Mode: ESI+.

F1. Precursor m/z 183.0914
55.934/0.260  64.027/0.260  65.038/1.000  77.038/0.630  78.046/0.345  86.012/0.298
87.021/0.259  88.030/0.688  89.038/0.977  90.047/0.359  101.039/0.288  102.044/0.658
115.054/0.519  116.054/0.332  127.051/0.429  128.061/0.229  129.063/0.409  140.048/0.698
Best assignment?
Tentatively Harman, Cc1nccc2c1[nH]c1ccccc12 (C12H10N2, [M+H]+). (p = 0.51). Retention 67 s.
Candidates for C12H10N2 [M+H]+, with the chance of each: Harman, Cc1nccc2c1[nH]c1ccccc12 (51%); Marinoquinoline A, Cc1nc2ccccc2c2cc[nH]c12 (3%); none of these (46%)
Assigned peaks: m/z 65.038 C5H5+; m/z 77.038 C6H5+; m/z 89.038 C7H5+ loss of C5H6N2; m/z 101.039 C8H5+ loss of C4H6N2; m/z 115.054 C9H7+ loss of C3H4N2; m/z 140.048 C10H6N+ loss of C2H5N

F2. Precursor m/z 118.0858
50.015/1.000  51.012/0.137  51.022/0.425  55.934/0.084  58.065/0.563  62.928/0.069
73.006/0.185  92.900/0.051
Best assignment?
Ion formula probably C5H12NO2+. (p = 0.67). Retention 70 s.
Assigned peaks: m/z 51.022 C4H3+ loss of CH9NO2; m/z 58.065 C3H8N+ loss of C2H4O2

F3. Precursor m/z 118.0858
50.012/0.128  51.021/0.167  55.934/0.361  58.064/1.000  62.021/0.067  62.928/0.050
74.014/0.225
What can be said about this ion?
Ion formula probably C5H12NO2+. Likely class: Carboxylic acids and derivatives. (p = 0.84). Retention 72 s.
Assigned peaks: m/z 51.021 C4H3+ loss of CH9NO2; m/z 58.064 C3H8N+ loss of C2H4O2

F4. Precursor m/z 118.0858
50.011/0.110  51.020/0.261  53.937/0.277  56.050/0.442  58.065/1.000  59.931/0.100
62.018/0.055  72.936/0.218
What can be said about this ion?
The ion is C5H12NO2+. A better scan would help confirm this. (p = 0.96). Retention 72 s.
Assigned peaks: m/z 56.050 C3H6N+ loss of C2H6O2; m/z 58.065 C3H8N+ loss of C2H4O2

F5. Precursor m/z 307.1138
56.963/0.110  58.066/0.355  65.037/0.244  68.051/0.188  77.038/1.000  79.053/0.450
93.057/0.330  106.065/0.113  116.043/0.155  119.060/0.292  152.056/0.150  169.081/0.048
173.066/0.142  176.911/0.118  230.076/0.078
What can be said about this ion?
Low-mass fragments fit 106.065 C7H8N+, 68.051 C4H6N+, 58.066 C3H8N+. No formula scored well. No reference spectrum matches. Retention 73 s.

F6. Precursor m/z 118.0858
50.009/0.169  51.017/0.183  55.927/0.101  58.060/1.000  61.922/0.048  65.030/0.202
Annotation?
Ion formula probably C5H12NO2+. Much of the strong signal is not assigned to this ion. Retention 83 s.

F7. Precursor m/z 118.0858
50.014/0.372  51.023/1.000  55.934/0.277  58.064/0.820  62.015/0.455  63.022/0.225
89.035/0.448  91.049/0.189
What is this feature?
Ion formula probably C5H12NO2+. (p = 0.67). Retention 84 s.
Assigned peaks: m/z 51.023 C4H3+ loss of CH9NO2; m/z 58.064 C3H8N+ loss of C2H4O2

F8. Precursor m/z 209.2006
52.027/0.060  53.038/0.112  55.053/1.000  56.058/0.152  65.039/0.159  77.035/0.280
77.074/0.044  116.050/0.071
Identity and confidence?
The ion is C13H25N2+. A better scan would help confirm this. (p = 0.97). Retention 91 s.
Assigned peaks: m/z 53.038 C4H5+; m/z 55.053 C4H7+; m/z 65.039 C5H5+

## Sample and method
Source: Antarctic bacteria
MS platform: Agilent QTOF
Run details: medium: ES
Dataset: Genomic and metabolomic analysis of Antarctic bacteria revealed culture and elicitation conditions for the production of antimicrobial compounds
Tags: Metabolome, Antarctic, Bacteria
